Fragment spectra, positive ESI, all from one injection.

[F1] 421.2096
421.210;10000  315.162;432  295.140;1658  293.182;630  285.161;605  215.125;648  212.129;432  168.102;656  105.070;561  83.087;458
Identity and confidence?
Ion formula probably C23H30N2NaO4+. (p = 0.68). Eluted at 244 s.
Chance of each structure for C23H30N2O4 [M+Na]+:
  0.27 Pholcodine, CN1CCC23c4c5ccc(OCCN6CCOCC6)c4OC2C(O)C=CC3C1C5
  0.73 not listed

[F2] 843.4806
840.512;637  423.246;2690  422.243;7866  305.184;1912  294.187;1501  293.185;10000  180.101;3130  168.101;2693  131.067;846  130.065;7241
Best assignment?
Ion formula probably C50H63N6O6+. (p = 0.73). Eluted at 275 s.

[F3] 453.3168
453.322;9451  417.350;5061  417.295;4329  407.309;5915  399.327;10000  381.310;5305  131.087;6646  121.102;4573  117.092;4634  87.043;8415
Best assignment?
Mass differences fit 2 H2O to 417.295, CH2O2 to 407.309. By mass alone: 87.043 C4H7O2+. Eluted at 280 s.

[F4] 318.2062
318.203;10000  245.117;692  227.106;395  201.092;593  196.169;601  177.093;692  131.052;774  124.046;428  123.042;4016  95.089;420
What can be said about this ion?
Ion formula probably C19H28NO3+. Eluted at 283 s.

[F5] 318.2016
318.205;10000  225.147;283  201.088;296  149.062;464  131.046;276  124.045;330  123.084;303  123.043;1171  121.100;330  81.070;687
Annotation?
By mass alone: 121.100 C9H13+, 81.070 C6H9+. Eluted at 284 s.

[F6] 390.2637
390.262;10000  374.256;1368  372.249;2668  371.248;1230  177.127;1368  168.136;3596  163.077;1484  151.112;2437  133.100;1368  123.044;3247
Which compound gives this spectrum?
Ion formula probably C23H36NO4+. Eluted at 285 s.

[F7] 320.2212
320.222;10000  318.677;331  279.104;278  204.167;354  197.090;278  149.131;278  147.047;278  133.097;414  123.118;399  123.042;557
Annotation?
Ion formula probably C19H30NO3+. Eluted at 287 s.

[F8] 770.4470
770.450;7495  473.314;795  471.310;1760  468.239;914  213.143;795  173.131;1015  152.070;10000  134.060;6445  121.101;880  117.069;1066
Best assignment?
Ion formula probably C34H69NNaO16+. Another ion of the same compound would help confirm this. (p = 0.89). Eluted at 310 s.

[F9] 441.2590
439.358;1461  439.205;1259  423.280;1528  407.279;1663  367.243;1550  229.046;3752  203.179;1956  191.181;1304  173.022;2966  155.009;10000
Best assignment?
Ion formula probably C20H42O8P+. A better scan would help confirm this. (p = 0.66). Eluted at 310 s.

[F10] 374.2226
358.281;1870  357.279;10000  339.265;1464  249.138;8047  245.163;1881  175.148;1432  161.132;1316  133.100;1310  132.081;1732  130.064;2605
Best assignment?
By mass alone: 161.132 C12H17+, 133.100 C10H13+, 132.081 C9H10N+, 130.064 C9H8N+. Commonly read as 130.064 (indole methylene), though other structures fit. Eluted at 321 s.

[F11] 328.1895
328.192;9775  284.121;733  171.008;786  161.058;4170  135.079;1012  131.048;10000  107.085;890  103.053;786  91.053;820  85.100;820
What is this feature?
By mass alone: 107.085 C8H11+, 103.053 C8H7+, 91.053 C7H7+, 85.100 C6H13+. Eluted at 341 s.

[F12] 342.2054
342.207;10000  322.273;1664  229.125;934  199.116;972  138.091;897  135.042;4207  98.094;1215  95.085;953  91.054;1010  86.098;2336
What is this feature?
By mass alone: 95.085 C7H11+, 91.054 C7H7+. Commonly read as 91.054 (benzyl or tropylium), though other structures fit. Eluted at 361 s.

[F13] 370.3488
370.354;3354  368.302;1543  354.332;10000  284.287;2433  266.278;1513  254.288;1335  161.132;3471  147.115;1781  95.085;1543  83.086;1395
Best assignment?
By mass alone: 161.132 C12H17+, 95.085 C7H11+, 83.086 C6H11+. Eluted at 422 s.

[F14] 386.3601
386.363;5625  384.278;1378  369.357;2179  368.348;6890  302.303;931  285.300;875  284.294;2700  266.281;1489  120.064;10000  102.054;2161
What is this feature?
Mass differences fit H2O to 368.348. Ion formula probably C23H48NO3+. (p = 0.59). Eluted at 435 s.

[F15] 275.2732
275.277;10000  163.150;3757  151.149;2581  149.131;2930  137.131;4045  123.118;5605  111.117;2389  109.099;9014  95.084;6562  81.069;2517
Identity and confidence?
By mass alone: 149.131 C11H17+, 137.131 C10H17+, 111.117 C8H15+, 81.069 C6H9+. Eluted at 459 s.

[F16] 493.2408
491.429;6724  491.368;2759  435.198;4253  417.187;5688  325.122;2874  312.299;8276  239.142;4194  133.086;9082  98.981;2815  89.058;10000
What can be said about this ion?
By mass alone: 133.086 C6H13O3+. Commonly read as 133.086 (polyethylene glycol unit), though other structures fit. Eluted at 509 s.

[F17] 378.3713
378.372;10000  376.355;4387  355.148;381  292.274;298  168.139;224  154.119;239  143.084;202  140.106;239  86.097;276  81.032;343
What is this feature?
By mass alone: 86.097 C5H12N+. Ranked ion formulas (unconfirmed): C25H48NO+, score 0.65. The first would be C25H47NO as [M+H]+. Eluted at 543 s.

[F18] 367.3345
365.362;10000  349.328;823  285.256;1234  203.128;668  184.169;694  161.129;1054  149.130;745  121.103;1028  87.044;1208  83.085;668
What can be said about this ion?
Ion formula probably C27H43+. A better scan would help confirm this. Some main peaks are unassigned, so the spectrum may be mixed. Eluted at 545 s.

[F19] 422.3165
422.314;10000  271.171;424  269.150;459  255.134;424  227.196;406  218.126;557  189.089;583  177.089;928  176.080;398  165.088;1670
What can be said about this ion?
Unassigned. Eluted at 549 s.

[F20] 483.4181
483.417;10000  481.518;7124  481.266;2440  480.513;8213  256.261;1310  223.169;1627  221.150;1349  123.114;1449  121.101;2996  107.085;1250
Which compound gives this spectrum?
By mass alone: 121.101 C9H13+, 107.085 C8H11+. Eluted at 574 s.

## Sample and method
Source: Homo sapiens
Acquired on: maXis
Study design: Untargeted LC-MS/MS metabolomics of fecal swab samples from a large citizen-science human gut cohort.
Material: feces
Clinical group: unhealthy (not otherwise specified)
Extract: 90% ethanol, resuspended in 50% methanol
Study: AmericanGut3K dataset
Keywords: Fecal
